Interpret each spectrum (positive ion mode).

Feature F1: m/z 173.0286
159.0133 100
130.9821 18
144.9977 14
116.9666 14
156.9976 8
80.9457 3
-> Probably not a sample metabolite as such: magnesium adduct ion, MgC4H6N4ONa+. This scan alone may not settle the call. Confidence 0.82.

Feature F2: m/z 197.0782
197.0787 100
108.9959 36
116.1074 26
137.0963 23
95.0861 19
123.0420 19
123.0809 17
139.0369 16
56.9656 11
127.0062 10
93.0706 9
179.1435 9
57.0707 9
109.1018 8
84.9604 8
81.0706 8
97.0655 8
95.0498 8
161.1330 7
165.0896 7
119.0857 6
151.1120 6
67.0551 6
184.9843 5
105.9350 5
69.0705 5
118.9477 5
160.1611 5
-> Ion formula probably C8H14NaO4+. This spectrum alone may not be enough to confirm it.

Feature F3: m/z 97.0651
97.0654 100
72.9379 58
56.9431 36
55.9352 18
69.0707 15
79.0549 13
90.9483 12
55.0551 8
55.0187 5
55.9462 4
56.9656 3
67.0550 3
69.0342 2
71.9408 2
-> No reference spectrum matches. No confident formula. Neutral losses: H2O to 79.0549, CO to 69.0707, C2H2O to 55.0551. Small ions: 79.0549 C6H7+.

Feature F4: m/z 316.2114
316.2121 100 precursor
102.0919 98 C5H12NO+
216.1232 47 C10H18NO4+
123.1171 24 C9H15+
159.0654 12 C7H11O4+
176.0919 11 C7H14NO4+
115.0394 7 C5H7O3+
81.0705 6 C6H9+
62.0608 6 C2H8NO+
84.0815 5 C5H10N+
128.1073 4
85.0654 3
-> Tentatively COC(=O)CCC(=O)OCCN1C(C)(C)CC(O)CC1(C)C (C16H29NO5, [M+H]+). Confidence 0.62.
Candidates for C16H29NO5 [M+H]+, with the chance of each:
- COC(=O)CCC(=O)OCCN1C(C)(C)CC(O)CC1(C)C: 0.62
- C=C(CC(=O)OC)OOCCN1C(C)(C)CC(O)CC1(C)C: 0.07
- COC(=O)CCC(=O)OCCN1C(C)(C)CCC(O)C1(C)C: 0.05
- other: 0.26

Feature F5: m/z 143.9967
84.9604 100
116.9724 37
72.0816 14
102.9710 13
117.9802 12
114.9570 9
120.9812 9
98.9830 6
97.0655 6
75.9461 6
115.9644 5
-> Reads as inorganic or metal-containing ion. Confidence 0.80.

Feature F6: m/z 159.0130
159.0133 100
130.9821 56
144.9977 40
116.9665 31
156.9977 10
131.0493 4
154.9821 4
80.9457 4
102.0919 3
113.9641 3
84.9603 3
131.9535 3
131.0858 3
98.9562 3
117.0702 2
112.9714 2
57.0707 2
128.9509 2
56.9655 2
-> Reads as inorganic or metal-containing ion. Confidence 0.80.

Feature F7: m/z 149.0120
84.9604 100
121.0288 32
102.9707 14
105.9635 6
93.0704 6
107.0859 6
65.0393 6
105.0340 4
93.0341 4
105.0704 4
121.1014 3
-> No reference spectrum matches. No confident formula. Neutral losses: C2H6O to 102.9707.

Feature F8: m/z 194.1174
194.1179 100 precursor
135.0443 47 C8H7O2+
84.9604 26
58.0660 12 C3H8N+
102.9706 3
107.0497 3 C7H7O+
-> Tentatively (4-carboxyphenyl)methyl-trimethylazanium, C[N+](C)(C)Cc1ccc(C(=O)O)cc1 (C11H16NO2, [M]+). Confidence 0.53.
Candidates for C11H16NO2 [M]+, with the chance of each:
- (4-carboxyphenyl)methyl-trimethylazanium, C[N+](C)(C)Cc1ccc(C(=O)O)cc1: 0.53
- (3-carboxyphenyl)methyl-trimethylazanium, C[N+](C)(C)Cc1cccc(C(=O)O)c1: 0.05
- other: 0.42

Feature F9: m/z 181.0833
123.0419 100 C5H8NaO2+
181.0838 57 precursor
84.9603 27
159.0133 22
123.0808 11 C8H11O+
102.9709 8
121.1015 7
163.0391 6
158.0174 6
149.0237 6
163.1120 5
135.0809 5
163.1484 4
134.9967 4
120.9809 4
163.0760 4
121.0650 4
139.0756 4
95.0862 4
55.9353 4
93.0705 3
135.1174 3
-> Ion formula probably C8H14NaO3+. Confidence 0.87.
Candidates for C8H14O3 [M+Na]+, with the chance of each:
- 1-hydroxypropyl 2-methylbut-2-enoate, CC=C(C)C(=O)OC(O)CC: 0.27
- 4-hydroxy-4-methylheptane-2,6-dione, CC(=O)CC(C)(O)CC(C)=O: 0.09
- 1-hydroxypropyl 3-methylbut-2-enoate, CCC(O)OC(=O)C=C(C)C: 0.07
- 6-hydroxy-6-methylheptane-2,4-dione, CC(=O)CC(=O)CC(C)(C)O: 0.06
- other: 0.51

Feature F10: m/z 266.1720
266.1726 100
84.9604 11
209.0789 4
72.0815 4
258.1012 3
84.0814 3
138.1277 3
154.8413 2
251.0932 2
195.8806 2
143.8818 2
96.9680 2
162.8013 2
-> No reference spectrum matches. No confident formula. Small ions: 138.1277 C9H16N+, 84.0814 C5H10N+, 72.0815 C4H10N+. Often a marker: 84.0814 (lysine or pipecolate immonium); isomers are possible.

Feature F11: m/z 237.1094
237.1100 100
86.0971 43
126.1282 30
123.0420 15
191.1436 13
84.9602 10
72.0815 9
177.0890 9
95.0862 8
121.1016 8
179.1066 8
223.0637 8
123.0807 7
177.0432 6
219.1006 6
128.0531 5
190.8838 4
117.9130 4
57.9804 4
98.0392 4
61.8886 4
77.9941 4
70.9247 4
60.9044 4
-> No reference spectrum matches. No confident formula. Neutral losses: H2O to 219.1006, C2H4O2 to 177.0890. Small ions: 123.0807 C8H11O+, 121.1016 C9H13+, 95.0862 C7H11+.

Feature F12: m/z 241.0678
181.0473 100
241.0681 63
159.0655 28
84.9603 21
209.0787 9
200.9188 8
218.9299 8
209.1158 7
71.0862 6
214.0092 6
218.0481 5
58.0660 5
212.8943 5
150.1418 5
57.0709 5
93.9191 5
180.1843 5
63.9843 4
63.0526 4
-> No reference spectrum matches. No confident formula. Neutral losses: C2H4O2 to 181.0473. Small ions: 159.0655 C7H11O4+, 71.0862 C5H11+.

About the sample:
Mass spectrometer: Q Exactive
Preparation in this study: Chemical standards in plate wells, analysed by LC-MS/MS on a Q Exactive.
Run details: method: Q Exactive, re-run after instrument repair; material: chemical standards (plate 2); run type: standard
Study: MSMS-Chooser - GNPS00002 CORRECT
